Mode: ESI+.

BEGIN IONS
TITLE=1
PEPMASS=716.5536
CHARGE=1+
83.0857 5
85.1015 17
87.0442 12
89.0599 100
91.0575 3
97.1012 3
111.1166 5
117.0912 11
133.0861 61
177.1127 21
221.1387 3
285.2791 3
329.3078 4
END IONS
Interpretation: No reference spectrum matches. Formula: undetermined. Low-mass fragments fit 133.0861 C6H13O3+, 117.0912 C6H13O2+, 89.0599 C4H9O2+, 87.0442 C4H7O2+, 85.1015 C6H13+. Commonly read as 133.0861 (polyethylene glycol unit), 89.0599 (polyethylene glycol unit), though other structures fit. Retention time: 677 s.

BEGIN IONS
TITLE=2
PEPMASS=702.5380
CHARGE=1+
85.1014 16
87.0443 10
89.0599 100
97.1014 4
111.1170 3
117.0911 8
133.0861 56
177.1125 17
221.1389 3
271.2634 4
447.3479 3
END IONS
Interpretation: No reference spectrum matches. Formula: undetermined. Low-mass fragments fit 133.0861 C6H13O3+, 117.0911 C6H13O2+, 89.0599 C4H9O2+, 87.0443 C4H7O2+, 85.1014 C6H13+. Commonly read as 133.0861 (polyethylene glycol unit), 89.0599 (polyethylene glycol unit), though other structures fit. Retention time: 662 s.

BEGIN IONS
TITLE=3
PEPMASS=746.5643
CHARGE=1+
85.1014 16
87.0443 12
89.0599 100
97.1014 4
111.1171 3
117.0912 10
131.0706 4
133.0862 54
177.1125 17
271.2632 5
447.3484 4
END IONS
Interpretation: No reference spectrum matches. Formula: undetermined. Low-mass fragments fit 133.0862 C6H13O3+, 117.0912 C6H13O2+, 89.0599 C4H9O2+, 87.0443 C4H7O2+, 85.1014 C6H13+. Commonly read as 133.0862 (polyethylene glycol unit), 89.0599 (polyethylene glycol unit), though other structures fit. Retention time: 661 s.

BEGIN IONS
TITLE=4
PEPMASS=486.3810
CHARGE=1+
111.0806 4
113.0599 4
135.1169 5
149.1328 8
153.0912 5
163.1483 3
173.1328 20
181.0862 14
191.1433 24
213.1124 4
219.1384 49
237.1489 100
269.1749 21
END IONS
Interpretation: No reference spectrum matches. Formula: undetermined. Low-mass fragments fit 173.1328 C13H17+, 149.1328 C11H17+. Retention time: 693 s.

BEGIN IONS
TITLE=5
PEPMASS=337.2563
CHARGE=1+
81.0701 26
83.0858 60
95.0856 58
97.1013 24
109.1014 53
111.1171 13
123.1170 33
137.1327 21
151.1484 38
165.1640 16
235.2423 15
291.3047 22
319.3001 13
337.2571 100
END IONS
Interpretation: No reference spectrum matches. Formula: undetermined. Low-mass fragments fit 165.1640 C12H21+, 151.1484 C11H19+, 137.1327 C10H17+, 123.1170 C9H15+, 111.1171 C8H15+, 109.1014 C8H13+, 97.1013 C7H13+, 95.0856 C7H11+, 83.0858 C6H11+, 81.0701 C6H9+. Retention time: 687 s.

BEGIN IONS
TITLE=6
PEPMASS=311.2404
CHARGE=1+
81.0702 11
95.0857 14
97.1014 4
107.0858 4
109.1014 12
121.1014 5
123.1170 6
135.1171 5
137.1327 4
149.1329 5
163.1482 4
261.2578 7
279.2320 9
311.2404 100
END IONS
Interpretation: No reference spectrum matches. Formula: undetermined. Low-mass fragments fit 163.1482 C12H19+, 149.1329 C11H17+, 137.1327 C10H17+, 135.1171 C10H15+, 123.1170 C9H15+, 121.1014 C9H13+, 109.1014 C8H13+, 107.0858 C8H11+, 97.1014 C7H13+, 95.0857 C7H11+, 81.0702 C6H9+. Retention time: 664 s.

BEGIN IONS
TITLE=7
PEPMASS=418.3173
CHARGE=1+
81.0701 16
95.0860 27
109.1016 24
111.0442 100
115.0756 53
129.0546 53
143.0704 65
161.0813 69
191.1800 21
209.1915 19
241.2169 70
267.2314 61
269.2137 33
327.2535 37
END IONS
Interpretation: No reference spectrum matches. Formula: undetermined. Low-mass fragments fit 161.0813 C7H13O4+, 143.0704 C7H11O3+, 129.0546 C6H9O3+, 115.0756 C6H11O2+, 111.0442 C6H7O2+, 109.1016 C8H13+, 95.0860 C7H11+, 81.0701 C6H9+. Retention time: 665 s.

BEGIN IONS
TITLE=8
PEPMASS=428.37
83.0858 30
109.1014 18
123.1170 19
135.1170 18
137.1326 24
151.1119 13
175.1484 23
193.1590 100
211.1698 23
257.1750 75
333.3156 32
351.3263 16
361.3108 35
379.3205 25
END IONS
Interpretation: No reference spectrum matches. Formula: undetermined. Low-mass fragments fit 151.1119 C10H15O+, 137.1326 C10H17+, 135.1170 C10H15+, 123.1170 C9H15+, 109.1014 C8H13+, 83.0858 C6H11+. Retention time: 696 s.

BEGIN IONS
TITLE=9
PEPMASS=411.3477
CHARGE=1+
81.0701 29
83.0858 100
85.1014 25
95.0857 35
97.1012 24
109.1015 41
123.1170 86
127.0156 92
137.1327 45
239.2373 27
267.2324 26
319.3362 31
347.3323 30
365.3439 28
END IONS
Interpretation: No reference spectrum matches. Formula: undetermined. Low-mass fragments fit 137.1327 C10H17+, 123.1170 C9H15+, 109.1015 C8H13+, 97.1012 C7H13+, 95.0857 C7H11+, 85.1014 C6H13+, 83.0858 C6H11+, 81.0701 C6H9+. Retention time: 677 s.

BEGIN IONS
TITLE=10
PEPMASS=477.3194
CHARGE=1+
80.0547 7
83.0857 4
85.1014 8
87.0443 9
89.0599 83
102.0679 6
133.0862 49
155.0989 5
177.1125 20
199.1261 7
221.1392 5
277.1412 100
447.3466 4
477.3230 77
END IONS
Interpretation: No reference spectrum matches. Formula: undetermined. Low-mass fragments fit 133.0862 C6H13O3+, 89.0599 C4H9O2+, 87.0443 C4H7O2+, 85.1014 C6H13+. Commonly read as 133.0862 (polyethylene glycol unit), 89.0599 (polyethylene glycol unit), though other structures fit. Retention time: 670 s.

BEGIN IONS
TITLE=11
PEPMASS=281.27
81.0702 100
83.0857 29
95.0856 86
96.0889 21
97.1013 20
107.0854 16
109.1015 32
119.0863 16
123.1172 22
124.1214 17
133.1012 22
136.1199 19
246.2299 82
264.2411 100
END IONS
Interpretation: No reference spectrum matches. Formula: undetermined. Low-mass fragments fit 81.0702 C6H9+. Retention time: 677 s.

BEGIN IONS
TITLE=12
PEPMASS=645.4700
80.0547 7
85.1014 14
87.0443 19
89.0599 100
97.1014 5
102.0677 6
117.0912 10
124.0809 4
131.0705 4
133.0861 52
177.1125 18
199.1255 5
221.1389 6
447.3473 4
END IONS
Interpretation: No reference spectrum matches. Formula: undetermined. Low-mass fragments fit 133.0861 C6H13O3+, 117.0912 C6H13O2+, 89.0599 C4H9O2+, 87.0443 C4H7O2+, 85.1014 C6H13+. Commonly read as 133.0861 (polyethylene glycol unit), 89.0599 (polyethylene glycol unit), though other structures fit. Retention time: 697 s.

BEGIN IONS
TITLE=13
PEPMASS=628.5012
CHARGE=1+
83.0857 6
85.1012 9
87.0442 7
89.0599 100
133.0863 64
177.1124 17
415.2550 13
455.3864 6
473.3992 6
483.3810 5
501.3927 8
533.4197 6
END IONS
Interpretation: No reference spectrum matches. Formula: undetermined. Low-mass fragments fit 133.0863 C6H13O3+, 89.0599 C4H9O2+, 87.0442 C4H7O2+, 85.1012 C6H13+, 83.0857 C6H11+. Commonly read as 133.0863 (polyethylene glycol unit), 89.0599 (polyethylene glycol unit), though other structures fit. Retention time: 674 s.

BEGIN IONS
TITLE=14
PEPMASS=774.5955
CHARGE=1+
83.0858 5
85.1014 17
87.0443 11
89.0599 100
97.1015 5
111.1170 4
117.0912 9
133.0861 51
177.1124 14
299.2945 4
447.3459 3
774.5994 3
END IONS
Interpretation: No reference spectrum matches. Formula: undetermined. Low-mass fragments fit 133.0861 C6H13O3+, 117.0912 C6H13O2+, 97.1015 C7H13+, 89.0599 C4H9O2+, 87.0443 C4H7O2+, 85.1014 C6H13+. Commonly read as 133.0861 (polyethylene glycol unit), 89.0599 (polyethylene glycol unit), though other structures fit. Retention time: 688 s.

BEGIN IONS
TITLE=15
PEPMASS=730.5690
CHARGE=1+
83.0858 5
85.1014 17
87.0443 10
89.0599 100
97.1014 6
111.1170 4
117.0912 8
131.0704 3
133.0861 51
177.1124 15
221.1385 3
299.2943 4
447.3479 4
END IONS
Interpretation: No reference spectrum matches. Formula: undetermined. Low-mass fragments fit 133.0861 C6H13O3+, 117.0912 C6H13O2+, 97.1014 C7H13+, 89.0599 C4H9O2+, 87.0443 C4H7O2+, 85.1014 C6H13+. Commonly read as 133.0861 (polyethylene glycol unit), 89.0599 (polyethylene glycol unit), though other structures fit. Retention time: 689 s.

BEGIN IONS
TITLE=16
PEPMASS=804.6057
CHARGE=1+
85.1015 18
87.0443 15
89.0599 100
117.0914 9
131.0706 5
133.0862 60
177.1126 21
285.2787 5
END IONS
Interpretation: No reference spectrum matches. Formula: undetermined. Low-mass fragments fit 133.0862 C6H13O3+, 117.0914 C6H13O2+, 89.0599 C4H9O2+, 87.0443 C4H7O2+, 85.1015 C6H13+. Commonly read as 133.0862 (polyethylene glycol unit), 89.0599 (polyethylene glycol unit), though other structures fit. Retention time: 674 s.

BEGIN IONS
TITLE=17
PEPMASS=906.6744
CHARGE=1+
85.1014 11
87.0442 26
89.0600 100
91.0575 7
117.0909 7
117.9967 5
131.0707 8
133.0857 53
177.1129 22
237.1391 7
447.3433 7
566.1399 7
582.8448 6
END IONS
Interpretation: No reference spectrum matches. Formula: undetermined. Low-mass fragments fit 133.0857 C6H13O3+, 131.0707 C6H11O3+, 117.0909 C6H13O2+, 89.0600 C4H9O2+, 87.0442 C4H7O2+, 85.1014 C6H13+. Commonly read as 133.0857 (polyethylene glycol unit), 89.0600 (polyethylene glycol unit), though other structures fit. Retention time: 687 s.

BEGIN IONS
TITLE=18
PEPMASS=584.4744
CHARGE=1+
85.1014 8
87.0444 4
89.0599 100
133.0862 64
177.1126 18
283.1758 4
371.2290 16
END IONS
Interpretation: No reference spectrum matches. Formula: undetermined. Low-mass fragments fit 133.0862 C6H13O3+, 89.0599 C4H9O2+, 85.1014 C6H13+. Commonly read as 133.0862 (polyethylene glycol unit), 89.0599 (polyethylene glycol unit), though other structures fit. Retention time: 675 s.

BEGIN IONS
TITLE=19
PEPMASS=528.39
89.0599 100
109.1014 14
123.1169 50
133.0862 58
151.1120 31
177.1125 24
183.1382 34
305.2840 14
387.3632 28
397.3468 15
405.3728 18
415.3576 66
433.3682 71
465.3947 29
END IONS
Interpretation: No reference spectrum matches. Formula: undetermined. Low-mass fragments fit 151.1120 C10H15O+, 133.0862 C6H13O3+, 123.1169 C9H15+, 109.1014 C8H13+, 89.0599 C4H9O2+. Commonly read as 133.0862 (polyethylene glycol unit), 89.0599 (polyethylene glycol unit), though other structures fit. Retention time: 683 s.

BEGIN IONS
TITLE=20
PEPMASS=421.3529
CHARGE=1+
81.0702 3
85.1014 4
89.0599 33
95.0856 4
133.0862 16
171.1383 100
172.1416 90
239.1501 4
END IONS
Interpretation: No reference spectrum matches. Formula: undetermined. Low-mass fragments fit 171.1383 C10H19O2+, 133.0862 C6H13O3+, 89.0599 C4H9O2+. Commonly read as 133.0862 (polyethylene glycol unit), 89.0599 (polyethylene glycol unit), though other structures fit. Retention time: 667 s.

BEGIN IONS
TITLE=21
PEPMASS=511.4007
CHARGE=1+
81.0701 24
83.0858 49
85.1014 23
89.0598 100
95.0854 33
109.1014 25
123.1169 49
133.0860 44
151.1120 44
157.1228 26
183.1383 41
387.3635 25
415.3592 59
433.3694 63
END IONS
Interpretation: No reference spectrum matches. Formula: undetermined. Low-mass fragments fit 157.1228 C9H17O2+, 151.1120 C10H15O+, 133.0860 C6H13O3+, 123.1169 C9H15+, 109.1014 C8H13+, 95.0854 C7H11+, 89.0598 C4H9O2+, 85.1014 C6H13+, 83.0858 C6H11+, 81.0701 C6H9+. Commonly read as 133.0860 (polyethylene glycol unit), 89.0598 (polyethylene glycol unit), though other structures fit. Retention time: 689 s.

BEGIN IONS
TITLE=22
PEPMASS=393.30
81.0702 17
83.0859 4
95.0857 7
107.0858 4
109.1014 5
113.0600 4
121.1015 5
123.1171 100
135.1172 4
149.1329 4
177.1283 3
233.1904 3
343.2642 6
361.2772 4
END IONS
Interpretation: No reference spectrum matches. Formula: undetermined. Low-mass fragments fit 123.1171 C9H15+, 95.0857 C7H11+, 81.0702 C6H9+. Retention time: 661 s.

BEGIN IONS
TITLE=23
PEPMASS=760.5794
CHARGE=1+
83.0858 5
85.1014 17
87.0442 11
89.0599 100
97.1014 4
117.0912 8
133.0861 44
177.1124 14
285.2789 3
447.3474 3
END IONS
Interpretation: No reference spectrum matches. Formula: undetermined. Low-mass fragments fit 133.0861 C6H13O3+, 117.0912 C6H13O2+, 89.0599 C4H9O2+, 87.0442 C4H7O2+, 85.1014 C6H13+. Commonly read as 133.0861 (polyethylene glycol unit), 89.0599 (polyethylene glycol unit), though other structures fit. Retention time: 673 s.

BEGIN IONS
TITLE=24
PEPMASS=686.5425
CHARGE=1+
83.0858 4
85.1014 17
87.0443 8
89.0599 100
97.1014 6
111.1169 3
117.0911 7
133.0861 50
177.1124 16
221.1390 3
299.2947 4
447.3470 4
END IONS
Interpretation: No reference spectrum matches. Formula: undetermined. Low-mass fragments fit 133.0861 C6H13O3+, 117.0911 C6H13O2+, 97.1014 C7H13+, 89.0599 C4H9O2+, 87.0443 C4H7O2+, 85.1014 C6H13+. Commonly read as 133.0861 (polyethylene glycol unit), 89.0599 (polyethylene glycol unit), though other structures fit. Retention time: 690 s.

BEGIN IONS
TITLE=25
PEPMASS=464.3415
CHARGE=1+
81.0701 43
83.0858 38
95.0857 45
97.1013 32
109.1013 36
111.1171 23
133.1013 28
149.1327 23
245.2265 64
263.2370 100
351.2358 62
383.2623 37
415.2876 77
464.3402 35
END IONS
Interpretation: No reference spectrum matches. Formula: undetermined. Low-mass fragments fit 149.1327 C11H17+, 133.1013 C10H13+, 111.1171 C8H15+, 109.1013 C8H13+, 97.1013 C7H13+, 95.0857 C7H11+, 83.0858 C6H11+, 81.0701 C6H9+. Retention time: 688 s.

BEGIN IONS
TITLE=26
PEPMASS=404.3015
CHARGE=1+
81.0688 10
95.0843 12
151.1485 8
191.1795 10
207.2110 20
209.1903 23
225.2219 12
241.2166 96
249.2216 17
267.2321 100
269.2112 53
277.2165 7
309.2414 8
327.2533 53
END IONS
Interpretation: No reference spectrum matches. Formula: undetermined. Low-mass fragments fit 151.1485 C11H19+. Retention time: 665 s.

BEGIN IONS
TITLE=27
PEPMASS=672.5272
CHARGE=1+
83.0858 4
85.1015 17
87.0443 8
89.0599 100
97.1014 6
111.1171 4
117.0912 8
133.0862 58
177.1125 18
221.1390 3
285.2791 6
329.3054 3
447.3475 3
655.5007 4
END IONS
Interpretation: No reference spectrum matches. Formula: undetermined. Low-mass fragments fit 133.0862 C6H13O3+, 117.0912 C6H13O2+, 97.1014 C7H13+, 89.0599 C4H9O2+, 87.0443 C4H7O2+, 85.1015 C6H13+. Commonly read as 133.0862 (polyethylene glycol unit), 89.0599 (polyethylene glycol unit), though other structures fit. Retention time: 676 s.

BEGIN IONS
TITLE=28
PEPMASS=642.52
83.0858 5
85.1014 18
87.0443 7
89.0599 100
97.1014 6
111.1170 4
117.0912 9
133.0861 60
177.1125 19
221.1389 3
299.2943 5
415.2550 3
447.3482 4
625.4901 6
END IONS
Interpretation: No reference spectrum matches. Formula: undetermined. Low-mass fragments fit 133.0861 C6H13O3+, 117.0912 C6H13O2+, 97.1014 C7H13+, 89.0599 C4H9O2+, 87.0443 C4H7O2+, 85.1014 C6H13+. Commonly read as 133.0861 (polyethylene glycol unit), 89.0599 (polyethylene glycol unit), though other structures fit. Retention time: 691 s.

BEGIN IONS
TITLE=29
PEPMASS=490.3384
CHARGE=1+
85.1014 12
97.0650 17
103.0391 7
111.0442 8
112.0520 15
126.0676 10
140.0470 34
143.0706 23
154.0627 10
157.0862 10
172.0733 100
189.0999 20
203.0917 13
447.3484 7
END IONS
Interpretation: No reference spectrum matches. Formula: undetermined. Low-mass fragments fit 157.0862 C8H13O3+, 143.0706 C7H11O3+, 111.0442 C6H7O2+, 103.0391 C4H7O3+, 97.0650 C6H9O+, 85.1014 C6H13+. Retention time: 684 s.

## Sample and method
Source given for the study: environmental samples
Acquired on: Q Exactive
Preparation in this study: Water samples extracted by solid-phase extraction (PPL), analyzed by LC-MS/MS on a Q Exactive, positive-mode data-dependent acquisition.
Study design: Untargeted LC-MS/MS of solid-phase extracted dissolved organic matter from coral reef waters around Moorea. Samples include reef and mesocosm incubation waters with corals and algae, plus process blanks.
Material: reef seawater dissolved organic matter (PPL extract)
Setting: coral reef, Moorea
Extract: solid-phase extraction (PPL)
Data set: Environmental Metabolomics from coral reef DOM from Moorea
